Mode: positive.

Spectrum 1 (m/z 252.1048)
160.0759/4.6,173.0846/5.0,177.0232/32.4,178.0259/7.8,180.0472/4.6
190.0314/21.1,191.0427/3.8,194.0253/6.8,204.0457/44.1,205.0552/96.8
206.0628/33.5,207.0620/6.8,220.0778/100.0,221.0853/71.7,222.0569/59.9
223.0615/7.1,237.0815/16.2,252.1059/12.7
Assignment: Ion formula probably C13H18NO2S+. It comes off at 302 s.
Peaks:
  160.0759 = C10H10NO+ loss of C3H8OS
  177.0232 = C9H7NOS+•
  180.0472 = C9H10NOS+ loss of C4H8O
  190.0314 = C10H8NOS+ loss of C3H10O
  205.0552 = C11H11NOS+•
  206.0628 = C11H12NOS+ loss of C2H6O
  220.0778 = C12H14NOS+ loss of CH4O
  221.0853 = C12H15NOS+•
  222.0569 = C11H12NO2S+ loss of C2H6
  237.0815 = C12H15NO2S+•
  252.1059 = C13H18NO2S+ precursor

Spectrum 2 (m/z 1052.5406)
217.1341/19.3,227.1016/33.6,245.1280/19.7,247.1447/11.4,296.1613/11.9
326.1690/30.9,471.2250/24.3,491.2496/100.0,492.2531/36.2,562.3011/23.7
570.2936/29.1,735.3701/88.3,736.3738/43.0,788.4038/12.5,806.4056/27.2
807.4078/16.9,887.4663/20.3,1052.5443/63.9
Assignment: [M+H]+ of C55H73N9O12; a weak lead is CC(NC(=O)C(NC(=O)C(N)Cc1ccccc1)C(C)C)C(=O)N1CCCC1C(=O)NC(Cc1ccccc1)C(=O)N1CCCC1C(=O)NC(CCC(=O)O)C(=O)NC(C(=O)NC(Cc1ccccc1)C(=O)O)C(C)C or something close to it. Class: Carboxylic acids and derivatives. It comes off at 268 s.
Peaks:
  217.1341 = C13H17N2O+
  227.1016 = C10H15N2O4+
  245.1280 = C14H17N2O2+
  247.1447 = C14H19N2O2+
  1052.5443 = C55H74N9O12+ precursor
Candidates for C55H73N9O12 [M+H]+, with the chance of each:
  CC(NC(=O)C(NC(=O)C(N)Cc1ccccc1)C(C)C)C(=O)N1CCCC1C(=O)NC(Cc1ccccc1)C(=O)N1CCCC1C(=O)NC(CCC(=O)O)C(=O)NC(C(=O)NC(Cc1ccccc1)C(=O)O)C(C)C: 67%
  other: 33%

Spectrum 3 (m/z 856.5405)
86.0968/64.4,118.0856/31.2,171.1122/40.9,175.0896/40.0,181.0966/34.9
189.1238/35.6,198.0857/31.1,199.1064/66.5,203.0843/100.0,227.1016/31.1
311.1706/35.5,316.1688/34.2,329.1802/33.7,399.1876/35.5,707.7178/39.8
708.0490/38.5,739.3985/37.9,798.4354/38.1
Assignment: Fragments with one fitting formula: 118.0856 C5H12NO2+, 86.0968 C5H12N+. Commonly read as 86.0968 (leucine or isoleucine immonium), though other structures fit. It comes off at 247 s.

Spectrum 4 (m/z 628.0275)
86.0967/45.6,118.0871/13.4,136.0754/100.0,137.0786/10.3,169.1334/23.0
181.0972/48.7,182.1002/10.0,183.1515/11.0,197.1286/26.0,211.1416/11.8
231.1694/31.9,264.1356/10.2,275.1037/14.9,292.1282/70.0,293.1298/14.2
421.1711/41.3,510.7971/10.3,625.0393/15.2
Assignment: Fragments with one fitting formula: 169.1334 C9H17N2O+, 86.0967 C5H12N+. Commonly read as 86.0967 (leucine or isoleucine immonium), though other structures fit. It comes off at 266 s.

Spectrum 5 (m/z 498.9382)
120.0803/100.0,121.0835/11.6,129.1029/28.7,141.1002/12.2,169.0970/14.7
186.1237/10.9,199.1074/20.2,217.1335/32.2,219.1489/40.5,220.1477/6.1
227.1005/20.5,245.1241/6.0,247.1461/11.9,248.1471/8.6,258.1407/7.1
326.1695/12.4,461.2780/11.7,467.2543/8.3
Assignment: Fragments with one fitting formula: 129.1029 C6H13N2O+, 120.0803 C8H10N+. Commonly read as 120.0803 (phenylalanine immonium), though other structures fit. It comes off at 230 s.

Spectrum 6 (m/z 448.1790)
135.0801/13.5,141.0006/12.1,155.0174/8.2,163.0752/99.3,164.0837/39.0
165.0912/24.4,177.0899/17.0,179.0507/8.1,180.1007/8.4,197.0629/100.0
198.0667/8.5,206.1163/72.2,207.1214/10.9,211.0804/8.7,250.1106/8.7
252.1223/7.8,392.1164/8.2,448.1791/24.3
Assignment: Likely formula C23H29NO6S ([M+H]+, ion C23H30NO6S+). It comes off at 354 s.
Peaks:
  135.0801 = C9H11O+
  141.0006 = C6H5O2S+
  163.0752 = C10H11O2+
  164.0837 = C10H12O2+•
  165.0912 = C10H13O2+
  177.0899 = C11H13O2+
  180.1007 = C10H14NO2+
  197.0629 = C10H13O2S+
  206.1163 = C12H16NO2+
  250.1106 = C10H20NO4S+
  252.1223 = C13H18NO4+
  392.1164 = C19H22NO6S+ loss of C4H8
  448.1791 = C23H30NO6S+ precursor

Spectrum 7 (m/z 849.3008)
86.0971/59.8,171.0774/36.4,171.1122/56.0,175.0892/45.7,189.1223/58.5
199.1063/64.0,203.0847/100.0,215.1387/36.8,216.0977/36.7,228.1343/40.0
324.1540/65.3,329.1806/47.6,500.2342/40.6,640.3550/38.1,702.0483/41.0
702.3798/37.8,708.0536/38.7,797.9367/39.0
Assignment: Fragments with one fitting formula: 86.0971 C5H12N+. Commonly read as 86.0971 (leucine or isoleucine immonium), though other structures fit. It comes off at 247 s.

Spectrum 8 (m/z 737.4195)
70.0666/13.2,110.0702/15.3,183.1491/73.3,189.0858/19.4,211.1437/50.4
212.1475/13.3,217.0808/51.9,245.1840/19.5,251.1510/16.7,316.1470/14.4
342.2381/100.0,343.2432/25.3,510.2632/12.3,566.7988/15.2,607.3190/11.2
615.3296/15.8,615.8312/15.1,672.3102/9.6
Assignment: Fragments with one fitting formula: 110.0702 C5H8N3+. Commonly read as 110.0702 (histidine immonium), though other structures fit. It comes off at 269 s.

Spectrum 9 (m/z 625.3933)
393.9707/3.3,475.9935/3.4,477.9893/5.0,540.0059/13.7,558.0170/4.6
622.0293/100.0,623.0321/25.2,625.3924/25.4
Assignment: Ion formula probably C34H57O10+. The call may need more than this one scan. Some main peaks are unassigned, so the spectrum may be mixed. It comes off at 403 s.

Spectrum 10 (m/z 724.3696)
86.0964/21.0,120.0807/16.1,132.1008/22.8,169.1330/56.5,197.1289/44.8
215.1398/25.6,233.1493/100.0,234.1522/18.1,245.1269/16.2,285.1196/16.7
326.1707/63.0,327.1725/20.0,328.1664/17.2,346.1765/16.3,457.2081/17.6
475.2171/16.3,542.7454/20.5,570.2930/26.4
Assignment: Fragments with one fitting formula: 120.0807 C8H10N+, 86.0964 C5H12N+. Commonly read as 120.0807 (phenylalanine immonium), 86.0964 (leucine or isoleucine immonium), though other structures fit. It comes off at 233 s.

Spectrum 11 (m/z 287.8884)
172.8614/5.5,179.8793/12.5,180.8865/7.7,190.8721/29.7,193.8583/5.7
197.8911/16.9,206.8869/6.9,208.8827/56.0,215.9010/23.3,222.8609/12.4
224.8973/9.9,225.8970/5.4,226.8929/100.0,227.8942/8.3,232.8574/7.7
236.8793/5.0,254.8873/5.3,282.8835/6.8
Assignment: Reads as inorganic or metal-containing ion. It comes off at 739 s.

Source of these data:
Sample origin: Mus musculus
Mass spectrometer: impact
Run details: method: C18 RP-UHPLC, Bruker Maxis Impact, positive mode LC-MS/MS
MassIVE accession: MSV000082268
